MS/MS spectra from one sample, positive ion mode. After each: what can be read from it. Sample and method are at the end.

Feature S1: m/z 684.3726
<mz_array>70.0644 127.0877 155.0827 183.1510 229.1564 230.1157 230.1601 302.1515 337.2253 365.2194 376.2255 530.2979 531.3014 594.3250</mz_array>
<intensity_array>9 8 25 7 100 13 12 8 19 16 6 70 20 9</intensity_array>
<annotation>"C4H8N+" "C6H11N2O+" "C7H11N2O2+" "" "" "" "" "C16H20N3O3+" "" "" "" "" "" ""</annotation>
Identity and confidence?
Likely formula C34H49N7O8 ([M+H]+, ion C34H50N7O8+). Likely class: Polypeptides. Estimated probability 0.89. It comes off at 5.5 min.

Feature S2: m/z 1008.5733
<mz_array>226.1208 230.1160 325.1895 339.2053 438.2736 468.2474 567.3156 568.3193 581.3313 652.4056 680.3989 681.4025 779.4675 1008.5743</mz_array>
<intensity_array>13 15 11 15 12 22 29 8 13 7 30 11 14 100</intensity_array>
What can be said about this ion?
[M+H]+ of C46H77N11O14; a weak lead is CCC(C)C(NC(=O)C(CCC(=O)O)NC(=O)C(CC(C)C)NC(=O)C(CCC(N)=O)NC(=O)C1CCCN1C(=O)C(N)C(C)C)C(=O)NC(C(=O)N1CCCC1C(=O)NC(CC(N)=O)C(=O)O)C(C)C or something close to it. Estimated probability 0.51. It comes off at 5.5 min.
Chance of each structure for C46H77N11O14 [M+H]+: CCC(C)C(NC(=O)C(CCC(=O)O)NC(=O)C(CC(C)C)NC(=O)C(CCC(N)=O)NC(=O)C1CCCN1C(=O)C(N)C(C)C)C(=O)NC(C(=O)N1CCCC1C(=O)NC(CC(N)=O)C(=O)O)C(C)C, p=26%; other, p=74%

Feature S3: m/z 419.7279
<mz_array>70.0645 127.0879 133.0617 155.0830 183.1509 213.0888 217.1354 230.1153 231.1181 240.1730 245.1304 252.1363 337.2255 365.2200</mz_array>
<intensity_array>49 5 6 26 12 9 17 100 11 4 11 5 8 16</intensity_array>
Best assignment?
By mass alone: 127.0879 C6H11N2O+, 70.0645 C4H8N+. Often a marker: 70.0645 (proline immonium); isomers are possible. No confident formula. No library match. It comes off at 5.1 min.

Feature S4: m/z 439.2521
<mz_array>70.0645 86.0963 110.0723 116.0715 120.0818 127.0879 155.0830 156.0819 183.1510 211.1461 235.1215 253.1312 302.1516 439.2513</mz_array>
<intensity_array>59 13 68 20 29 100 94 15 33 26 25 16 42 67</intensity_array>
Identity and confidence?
By mass alone: 156.0819 C11H10N+, 127.0879 C6H11N2O+, 120.0818 C8H10N+, 116.0715 C5H10NO2+, 86.0963 C5H12N+, 70.0645 C4H8N+. Often a marker: 120.0818 (phenylalanine immonium), 70.0645 (proline immonium); isomers are possible. No confident formula. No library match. It comes off at 5.5 min.

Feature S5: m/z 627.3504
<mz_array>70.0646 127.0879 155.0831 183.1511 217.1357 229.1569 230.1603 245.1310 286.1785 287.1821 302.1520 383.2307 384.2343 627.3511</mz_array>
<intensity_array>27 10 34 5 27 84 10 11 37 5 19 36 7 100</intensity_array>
<annotation>"C4H8N+" "C6H11N2O+" "C7H11N2O2+" "" "C13H17N2O+" "" "" "C14H17N2O2+" "C13H24N3O4+" "" "C16H20N3O3+" "C18H31N4O5+" "" "C32H47N6O7+ precursor"</annotation>
What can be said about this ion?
[M+H]+ of C32H46N6O7; a weak lead is Isoleucine, L-prolyl-phenylalanyl-prolylglycyl-prolyl-, CCC(C)C(NC(=O)C1CCCN1C(=O)CNC(=O)C1CCCN1C(=O)C(Cc1ccccc1)NC(=O)C1CCCN1)C(=O)O or something close to it. Estimated probability 0.70. It comes off at 5.1 min.
Chance of each structure for C32H46N6O7 [M+H]+: Isoleucine, L-prolyl-phenylalanyl-prolylglycyl-prolyl-, CCC(C)C(NC(=O)C1CCCN1C(=O)CNC(=O)C1CCCN1C(=O)C(Cc1ccccc1)NC(=O)C1CCCN1)C(=O)O, p=70%; CC(C)CC(NC(=O)C1CCCN1C(=O)CNC(=O)C1CCCN1C(=O)C(Cc1ccccc1)NC(=O)C1CCCN1)C(=O)O (in silico), p=3%; other, p=27%

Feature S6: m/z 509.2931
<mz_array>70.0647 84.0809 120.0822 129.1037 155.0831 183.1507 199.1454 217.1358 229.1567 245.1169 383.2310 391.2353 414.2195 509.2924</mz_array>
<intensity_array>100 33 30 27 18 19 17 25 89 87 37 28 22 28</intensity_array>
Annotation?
By mass alone: 129.1037 C6H13N2O+, 120.0822 C8H10N+, 84.0809 C5H10N+, 70.0647 C4H8N+. Often a marker: 120.0822 (phenylalanine immonium), 84.0809 (lysine or pipecolate immonium), 70.0647 (proline immonium); isomers are possible. No confident formula. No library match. It comes off at 5.7 min.

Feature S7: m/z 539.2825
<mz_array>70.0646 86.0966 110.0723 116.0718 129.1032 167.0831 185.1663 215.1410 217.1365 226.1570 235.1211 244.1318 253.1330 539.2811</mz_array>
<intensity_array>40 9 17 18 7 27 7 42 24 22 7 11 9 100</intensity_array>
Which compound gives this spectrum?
By mass alone: 116.0718 C5H10NO2+, 86.0966 C5H12N+, 70.0646 C4H8N+. Often a marker: 86.0966 (leucine or isoleucine immonium), 70.0646 (proline immonium); isomers are possible. No confident formula. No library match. It comes off at 5.7 min.

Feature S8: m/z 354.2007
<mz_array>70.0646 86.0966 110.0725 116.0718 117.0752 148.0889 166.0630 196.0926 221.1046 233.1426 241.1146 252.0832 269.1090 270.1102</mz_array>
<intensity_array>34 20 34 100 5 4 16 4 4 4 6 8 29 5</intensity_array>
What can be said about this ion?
By mass alone: 116.0718 C5H10NO2+, 86.0966 C5H12N+, 70.0646 C4H8N+. Often a marker: 86.0966 (leucine or isoleucine immonium), 70.0646 (proline immonium); isomers are possible. No confident formula. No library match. It comes off at 5.2 min.

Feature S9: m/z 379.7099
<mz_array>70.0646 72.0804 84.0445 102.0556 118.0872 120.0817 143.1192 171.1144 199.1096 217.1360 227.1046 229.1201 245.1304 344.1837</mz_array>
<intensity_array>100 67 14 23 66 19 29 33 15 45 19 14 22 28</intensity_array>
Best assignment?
By mass alone: 143.1192 C7H15N2O+, 120.0817 C8H10N+, 118.0872 C5H12NO2+, 102.0556 C4H8NO2+, 84.0445 C4H6NO+, 72.0804 C4H10N+, 70.0646 C4H8N+. Often a marker: 120.0817 (phenylalanine immonium), 70.0646 (proline immonium); isomers are possible. No confident formula. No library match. It comes off at 5.5 min.

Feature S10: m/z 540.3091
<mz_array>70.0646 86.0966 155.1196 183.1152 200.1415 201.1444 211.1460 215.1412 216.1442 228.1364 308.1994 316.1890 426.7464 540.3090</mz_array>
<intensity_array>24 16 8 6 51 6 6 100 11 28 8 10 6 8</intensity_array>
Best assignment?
By mass alone: 155.1196 C8H15N2O+, 86.0966 C5H12N+, 70.0646 C4H8N+. Often a marker: 86.0966 (leucine or isoleucine immonium), 70.0646 (proline immonium); isomers are possible. No confident formula. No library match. It comes off at 5.3 min.

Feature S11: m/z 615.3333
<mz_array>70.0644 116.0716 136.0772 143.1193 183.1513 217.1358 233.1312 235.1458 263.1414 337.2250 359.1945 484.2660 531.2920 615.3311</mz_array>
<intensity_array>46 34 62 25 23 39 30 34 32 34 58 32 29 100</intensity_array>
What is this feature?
By mass alone: 143.1193 C7H15N2O+, 136.0772 C8H10NO+, 116.0716 C5H10NO2+, 70.0644 C4H8N+. Often a marker: 136.0772 (tyrosine immonium), 70.0644 (proline immonium); isomers are possible. No confident formula. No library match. It comes off at 5.7 min.

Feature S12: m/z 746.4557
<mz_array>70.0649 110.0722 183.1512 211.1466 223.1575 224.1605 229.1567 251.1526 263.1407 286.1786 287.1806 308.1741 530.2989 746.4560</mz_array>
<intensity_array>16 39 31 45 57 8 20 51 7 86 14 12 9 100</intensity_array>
<annotation>"C4H8N+" "C5H8N3+" "" "C11H19N2O2+" "C11H19N4O+" "" "" "C12H19N4O2+" "C14H19N2O3+" "" "" "" "" "C36H60N9O8+ precursor"</annotation>
What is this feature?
Likely formula C36H59N9O8 ([M+H]+, ion C36H60N9O8+). Estimated probability 0.77. It comes off at 5.1 min.

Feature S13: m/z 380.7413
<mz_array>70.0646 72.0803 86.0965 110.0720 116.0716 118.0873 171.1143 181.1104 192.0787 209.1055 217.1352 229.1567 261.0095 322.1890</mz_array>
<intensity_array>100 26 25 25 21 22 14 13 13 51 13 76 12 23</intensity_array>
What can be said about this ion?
By mass alone: 118.0873 C5H12NO2+, 116.0716 C5H10NO2+, 86.0965 C5H12N+, 72.0803 C4H10N+, 70.0646 C4H8N+. Often a marker: 86.0965 (leucine or isoleucine immonium), 70.0646 (proline immonium); isomers are possible. No confident formula. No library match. It comes off at 5.7 min.

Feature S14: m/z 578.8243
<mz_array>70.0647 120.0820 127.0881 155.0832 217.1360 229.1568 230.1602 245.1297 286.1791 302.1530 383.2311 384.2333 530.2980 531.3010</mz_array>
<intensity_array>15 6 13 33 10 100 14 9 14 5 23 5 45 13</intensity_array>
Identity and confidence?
By mass alone: 127.0881 C6H11N2O+, 120.0820 C8H10N+, 70.0647 C4H8N+. Often a marker: 70.0647 (proline immonium); isomers are possible. No confident formula. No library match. It comes off at 5.2 min.

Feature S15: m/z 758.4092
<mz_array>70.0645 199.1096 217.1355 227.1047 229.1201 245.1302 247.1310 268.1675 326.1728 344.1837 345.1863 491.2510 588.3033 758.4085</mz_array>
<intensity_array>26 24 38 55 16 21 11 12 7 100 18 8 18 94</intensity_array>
<annotation>"C4H8N+" "C9H15N2O3+" "C13H17N2O+" "" "" "C14H17N2O2+" "" "C13H22N3O3+" "" "" "" "" "" "C37H56N7O10+ precursor"</annotation>
What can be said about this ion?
Likely formula C37H55N7O10 ([M+H]+, ion C37H56N7O10+). Estimated probability 0.86. It comes off at 5.6 min.
Chance of each structure for C37H55N7O10 [M+H]+: CC(NC(=O)C(N)C(C)C)C(=O)N1CCCC1C(=O)NC(Cc1ccccc1)C(=O)N1CCCC1C(=O)NC(CCC(=O)O)C(=O)NC(C(=O)O)C(C)C (in silico), p=22%; other, p=78%

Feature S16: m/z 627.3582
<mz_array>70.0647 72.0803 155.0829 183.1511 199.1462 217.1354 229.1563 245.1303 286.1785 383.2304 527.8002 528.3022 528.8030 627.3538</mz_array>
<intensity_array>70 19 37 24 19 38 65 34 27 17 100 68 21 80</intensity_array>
<annotation>"C4H8N+" "C4H10N+" "C7H11N2O2+" "" "C10H19N2O2+" "C13H17N2O+" "" "C14H17N2O2+" "C13H24N3O4+" "C18H31N4O5+" "" "" "" "C32H47N6O7+ precursor"</annotation>
Best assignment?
Best ion formula, uncertain: C32H47N6O7+. A better scan would help confirm this. Estimated probability 0.89. It comes off at 5.6 min.

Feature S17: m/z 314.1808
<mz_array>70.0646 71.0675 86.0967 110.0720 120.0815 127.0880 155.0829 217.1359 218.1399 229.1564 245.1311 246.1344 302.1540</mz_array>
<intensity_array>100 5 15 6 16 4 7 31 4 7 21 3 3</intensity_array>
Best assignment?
By mass alone: 120.0815 C8H10N+, 86.0967 C5H12N+, 70.0646 C4H8N+. Often a marker: 120.0815 (phenylalanine immonium), 70.0646 (proline immonium); isomers are possible. No confident formula. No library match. It comes off at 5.2 min.

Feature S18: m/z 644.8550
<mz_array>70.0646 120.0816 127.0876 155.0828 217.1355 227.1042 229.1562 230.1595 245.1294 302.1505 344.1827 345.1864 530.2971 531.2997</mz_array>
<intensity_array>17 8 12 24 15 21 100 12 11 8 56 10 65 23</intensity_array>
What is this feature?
By mass alone: 120.0816 C8H10N+, 70.0646 C4H8N+. Often a marker: 70.0646 (proline immonium); isomers are possible. No confident formula. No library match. It comes off at 5.4 min.

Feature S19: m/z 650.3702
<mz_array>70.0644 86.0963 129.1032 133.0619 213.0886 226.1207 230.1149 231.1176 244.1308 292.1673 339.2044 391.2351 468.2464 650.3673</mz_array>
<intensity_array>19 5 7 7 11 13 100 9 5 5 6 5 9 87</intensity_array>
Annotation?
By mass alone: 86.0963 C5H12N+, 70.0644 C4H8N+. Often a marker: 70.0644 (proline immonium); isomers are possible. No confident formula. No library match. It comes off at 5.6 min.

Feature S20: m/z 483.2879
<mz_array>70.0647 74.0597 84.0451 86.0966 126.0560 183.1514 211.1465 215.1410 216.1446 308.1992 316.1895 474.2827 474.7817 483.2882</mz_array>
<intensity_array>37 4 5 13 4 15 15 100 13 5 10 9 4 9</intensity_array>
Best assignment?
By mass alone: 86.0966 C5H12N+, 70.0647 C4H8N+. Often a marker: 70.0647 (proline immonium); isomers are possible. No confident formula. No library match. It comes off at 5.1 min.

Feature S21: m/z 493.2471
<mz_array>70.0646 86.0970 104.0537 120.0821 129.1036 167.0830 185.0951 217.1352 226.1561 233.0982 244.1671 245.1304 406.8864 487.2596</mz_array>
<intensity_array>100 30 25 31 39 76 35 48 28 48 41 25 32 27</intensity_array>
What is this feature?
By mass alone: 129.1036 C6H13N2O+, 120.0821 C8H10N+, 86.0970 C5H12N+, 70.0646 C4H8N+. Often a marker: 120.0821 (phenylalanine immonium), 86.0970 (leucine or isoleucine immonium), 70.0646 (proline immonium); isomers are possible. No confident formula. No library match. It comes off at 5.6 min.

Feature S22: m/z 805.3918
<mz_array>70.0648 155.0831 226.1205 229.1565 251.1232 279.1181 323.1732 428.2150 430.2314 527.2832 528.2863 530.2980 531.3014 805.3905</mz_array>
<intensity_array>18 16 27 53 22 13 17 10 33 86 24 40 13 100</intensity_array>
<annotation>"C4H8N+" "C7H11N2O2+" "C10H16N3O3+" "" "" "" "" "" "" "" "" "" "" "C37H57N8O10S+ precursor"</annotation>
Which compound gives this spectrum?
Best ion formula, uncertain: C37H57N8O10S+. Estimated probability 0.67. It comes off at 5.1 min.
Chance of each structure for C37H56N8O10S [M+H]+: CSCCC(N)C(=O)NC(Cc1ccccc1)C(=O)N1CCCC1C(=O)N1CCCC1C(=O)NC(CCC(N)=O)C(=O)NC(CO)C(=O)NC(C(=O)O)C(C)C (in silico), p=15%; other, p=85%

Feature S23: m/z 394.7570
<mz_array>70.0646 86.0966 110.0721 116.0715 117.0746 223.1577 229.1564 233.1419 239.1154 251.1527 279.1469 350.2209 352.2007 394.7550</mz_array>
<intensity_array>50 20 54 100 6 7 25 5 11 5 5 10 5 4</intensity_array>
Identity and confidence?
By mass alone: 116.0715 C5H10NO2+, 86.0966 C5H12N+, 70.0646 C4H8N+. Often a marker: 86.0966 (leucine or isoleucine immonium), 70.0646 (proline immonium); isomers are possible. No confident formula. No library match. It comes off at 5.7 min.

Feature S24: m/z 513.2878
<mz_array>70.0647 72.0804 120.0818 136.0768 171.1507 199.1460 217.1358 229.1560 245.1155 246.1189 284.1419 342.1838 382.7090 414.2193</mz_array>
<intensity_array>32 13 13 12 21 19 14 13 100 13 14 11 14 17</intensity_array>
<annotation>"C4H8N+" "C4H10N+" "C8H10N+" "C8H10NO+" "C9H19N2O+" "C10H19N2O2+" "C13H17N2O+" "" "" "" "C16H18N3O2+" "C19H24N3O3+" "" ""</annotation>
What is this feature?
Best ion formula, uncertain: C26H37N6O5+. This spectrum alone may not be enough to confirm it. Estimated probability 0.57. It comes off at 5.1 min.
Chance of each structure for C26H36N6O5 [M+H]+: Angiotensin I/II (5-8), CCC(C)C(N)C(=O)NC(Cc1cnc[nH]1)C(=O)N1CCCC1C(=O)NC(Cc1ccccc1)C(=O)O, p=29%; CC(C)CC(N)C(=O)NC(Cc1cnc[nH]1)C(=O)N1CCCC1C(=O)NC(Cc1ccccc1)C(=O)O (in silico), p=3%; other, p=68%

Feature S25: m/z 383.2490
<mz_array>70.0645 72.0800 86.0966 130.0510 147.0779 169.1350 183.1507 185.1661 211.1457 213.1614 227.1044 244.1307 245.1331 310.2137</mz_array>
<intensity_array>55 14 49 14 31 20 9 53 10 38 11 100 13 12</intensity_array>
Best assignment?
By mass alone: 130.0510 C5H8NO3+, 86.0966 C5H12N+, 72.0800 C4H10N+, 70.0645 C4H8N+. Often a marker: 86.0966 (leucine or isoleucine immonium), 70.0645 (proline immonium); isomers are possible. No confident formula. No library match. It comes off at 5.6 min.

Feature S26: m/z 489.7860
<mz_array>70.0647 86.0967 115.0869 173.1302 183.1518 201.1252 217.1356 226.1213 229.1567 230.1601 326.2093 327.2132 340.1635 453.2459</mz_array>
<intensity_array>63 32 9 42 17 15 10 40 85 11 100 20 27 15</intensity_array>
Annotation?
By mass alone: 115.0869 C5H11N2O+, 86.0967 C5H12N+, 70.0647 C4H8N+. Often a marker: 86.0967 (leucine or isoleucine immonium), 70.0647 (proline immonium); isomers are possible. No confident formula. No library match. It comes off at 5.7 min.

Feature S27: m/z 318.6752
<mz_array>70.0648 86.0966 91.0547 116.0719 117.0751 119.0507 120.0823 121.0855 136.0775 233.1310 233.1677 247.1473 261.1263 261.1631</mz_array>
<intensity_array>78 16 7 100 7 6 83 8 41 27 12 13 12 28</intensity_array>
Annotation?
By mass alone: 116.0719 C5H10NO2+, 91.0547 C7H7+, 86.0966 C5H12N+, 70.0648 C4H8N+. Often a marker: 86.0966 (leucine or isoleucine immonium), 70.0648 (proline immonium); isomers are possible. No confident formula. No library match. It comes off at 5.5 min.

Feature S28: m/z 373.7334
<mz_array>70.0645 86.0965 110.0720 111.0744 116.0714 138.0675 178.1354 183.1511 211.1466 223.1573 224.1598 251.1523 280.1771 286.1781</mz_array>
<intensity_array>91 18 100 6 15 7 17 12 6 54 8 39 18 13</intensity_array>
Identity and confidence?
By mass alone: 116.0714 C5H10NO2+, 86.0965 C5H12N+, 70.0645 C4H8N+. Often a marker: 86.0965 (leucine or isoleucine immonium), 70.0645 (proline immonium); isomers are possible. No confident formula. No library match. It comes off at 5.1 min.

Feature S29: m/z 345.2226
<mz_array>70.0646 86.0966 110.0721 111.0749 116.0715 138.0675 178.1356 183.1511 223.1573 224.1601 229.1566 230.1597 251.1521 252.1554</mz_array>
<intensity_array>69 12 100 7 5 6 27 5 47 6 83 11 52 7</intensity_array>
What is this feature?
By mass alone: 116.0715 C5H10NO2+, 86.0966 C5H12N+, 70.0646 C4H8N+. Often a marker: 70.0646 (proline immonium); isomers are possible. Candidate ion formulas, none certain: C17H33N2O3S+, score 0.18. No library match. It comes off at 5.2 min.

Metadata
Species: Burkholderia
Acquired on: impact
Medium: LB
Strain: Burkholderia cenocepacia J2315
Extract: solid-phase extraction
Time: 24 h
Title: Burkholderia trimethoprim LB
